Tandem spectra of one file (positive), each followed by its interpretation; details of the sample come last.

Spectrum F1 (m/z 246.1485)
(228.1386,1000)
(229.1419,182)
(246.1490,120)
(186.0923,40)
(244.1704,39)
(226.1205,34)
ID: C15H20NO2+; most likely C15H19NO2 as [M+H]+. No structure assigned. Confidence 0.87. Elutes at 22.7 min.
Fragment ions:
228.1386 C15H18NO+
246.1490 C15H20NO2+ (precursor)

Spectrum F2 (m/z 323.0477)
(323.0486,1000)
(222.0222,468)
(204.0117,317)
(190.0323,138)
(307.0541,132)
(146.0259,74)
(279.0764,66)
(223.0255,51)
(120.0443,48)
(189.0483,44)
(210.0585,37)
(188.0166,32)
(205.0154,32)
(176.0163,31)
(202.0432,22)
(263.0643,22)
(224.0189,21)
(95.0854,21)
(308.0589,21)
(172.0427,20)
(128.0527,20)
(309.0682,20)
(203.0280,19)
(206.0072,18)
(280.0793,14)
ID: C17H11N2O3S+; most likely C17H10N2O3S as [M+H]+. No structure assigned. Elutes at 22.8 min.

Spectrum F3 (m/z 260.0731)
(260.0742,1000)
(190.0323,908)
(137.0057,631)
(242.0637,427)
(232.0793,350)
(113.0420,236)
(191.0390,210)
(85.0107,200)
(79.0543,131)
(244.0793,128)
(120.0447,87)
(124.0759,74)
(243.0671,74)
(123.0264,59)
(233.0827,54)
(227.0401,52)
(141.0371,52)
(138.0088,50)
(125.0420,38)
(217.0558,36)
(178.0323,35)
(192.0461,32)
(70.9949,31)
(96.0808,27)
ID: C14H14NO2S+; most likely C14H13NO2S as [M+H]+. No structure assigned. Confidence 0.84. Elutes at 23.2 min.
Fragment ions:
79.0543 C6H7+
85.0107 C4H5S+
113.0420 C6H9S+
120.0447 C7H6NO+
123.0264 C7H7S+
124.0759 C7H10NO+
125.0420 C7H9S+
137.0057 C7H5OS+
141.0371 C7H9OS+
232.0793 C13H14NOS+
242.0637 C14H12NOS+
260.0742 C14H14NO2S+ (precursor)

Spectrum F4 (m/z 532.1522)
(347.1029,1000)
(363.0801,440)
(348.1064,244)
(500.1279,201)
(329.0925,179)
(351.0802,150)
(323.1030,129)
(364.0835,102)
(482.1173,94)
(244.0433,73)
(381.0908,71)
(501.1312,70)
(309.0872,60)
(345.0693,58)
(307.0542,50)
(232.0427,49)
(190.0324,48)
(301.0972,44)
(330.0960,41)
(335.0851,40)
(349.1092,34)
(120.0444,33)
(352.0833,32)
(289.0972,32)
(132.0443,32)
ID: C28H26N3O6S+; most likely C28H25N3O6S as [M+H]+. No structure assigned. A better scan would help confirm this. Confidence 0.72. Elutes at 23.3 min.
Fragment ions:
232.0427 C12H10NO2S+
244.0433 C13H10NO2S+
301.0972 C19H13N2O2+
309.0872 C17H13N2O4+
323.1030 C18H15N2O4+
329.0925 C20H13N2O3+
345.0693 C20H13N2O2S+
347.1029 C20H15N2O4+
363.0801 C20H15N2O3S+
381.0908 C20H17N2O4S+
482.1173 C27H20N3O4S+
500.1279 C27H22N3O5S+

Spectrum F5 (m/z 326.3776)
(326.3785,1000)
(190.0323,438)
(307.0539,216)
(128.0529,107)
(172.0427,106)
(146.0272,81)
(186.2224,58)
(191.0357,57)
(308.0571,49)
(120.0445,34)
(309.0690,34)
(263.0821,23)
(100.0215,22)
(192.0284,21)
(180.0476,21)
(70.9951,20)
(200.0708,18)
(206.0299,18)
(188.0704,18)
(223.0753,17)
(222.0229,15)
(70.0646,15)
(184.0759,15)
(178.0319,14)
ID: Tentative composition C22H48N+. Elutes at 23.7 min.

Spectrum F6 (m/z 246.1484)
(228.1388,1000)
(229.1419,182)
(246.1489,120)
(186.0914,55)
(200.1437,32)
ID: C15H20NO2+; most likely C15H19NO2 as [M+H]+. No structure assigned. Confidence 0.89. Elutes at 23.7 min.
Fragment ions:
186.0914 C12H12NO+
228.1388 C15H18NO+
246.1489 C15H20NO2+ (precursor)

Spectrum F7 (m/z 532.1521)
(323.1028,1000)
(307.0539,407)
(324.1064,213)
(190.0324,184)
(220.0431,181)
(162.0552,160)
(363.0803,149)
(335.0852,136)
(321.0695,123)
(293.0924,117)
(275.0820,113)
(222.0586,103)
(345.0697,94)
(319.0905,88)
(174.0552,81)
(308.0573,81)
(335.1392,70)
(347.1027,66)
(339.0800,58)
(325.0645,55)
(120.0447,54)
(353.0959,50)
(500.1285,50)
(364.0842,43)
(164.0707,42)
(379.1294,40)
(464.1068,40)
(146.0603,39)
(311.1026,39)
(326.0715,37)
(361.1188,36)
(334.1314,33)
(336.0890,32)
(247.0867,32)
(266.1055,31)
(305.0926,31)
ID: C28H26N3O6S+; most likely C28H25N3O6S as [M+H]+. No structure assigned. Likely class: Benzene and substituted derivatives. Confidence 0.81. Elutes at 23.9 min.
Fragment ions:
120.0447 C7H6NO+
162.0552 C9H8NO2+
164.0707 C9H10NO2+
174.0552 C10H8NO2+
220.0431 C11H10NO2S+
222.0586 C11H12NO2S+
275.0820 C17H11N2O2+
293.0924 C17H13N2O3+
319.0905 C19H15N2OS+
323.1028 C18H15N2O4+
335.1392 C20H19N2O3+
345.0697 C20H13N2O2S+
347.1027 C20H15N2O4+
363.0803 C20H15N2O3S+
500.1285 C27H22N3O5S+

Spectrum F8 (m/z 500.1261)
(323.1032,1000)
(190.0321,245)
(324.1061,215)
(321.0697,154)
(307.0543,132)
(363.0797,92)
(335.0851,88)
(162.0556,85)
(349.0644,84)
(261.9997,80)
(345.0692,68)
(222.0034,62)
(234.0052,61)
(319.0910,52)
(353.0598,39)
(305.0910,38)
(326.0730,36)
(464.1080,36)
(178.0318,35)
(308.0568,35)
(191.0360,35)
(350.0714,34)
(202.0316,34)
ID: C27H22N3O5S+; most likely C27H21N3O5S as [M+H]+. No structure assigned. Confidence 0.81. Elutes at 23.9 min.
Fragment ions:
162.0556 C9H8NO2+
319.0910 C19H15N2OS+
323.1032 C18H15N2O4+
335.0851 C19H15N2O2S+
345.0692 C20H13N2O2S+
349.0644 C19H13N2O3S+
363.0797 C20H15N2O3S+

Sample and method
Species: Pseudomonas aeruginosa
MS platform: maXis
Preparation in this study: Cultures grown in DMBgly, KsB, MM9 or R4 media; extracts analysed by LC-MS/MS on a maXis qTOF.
Medium: DMBgly
Strain: TUEPA
Data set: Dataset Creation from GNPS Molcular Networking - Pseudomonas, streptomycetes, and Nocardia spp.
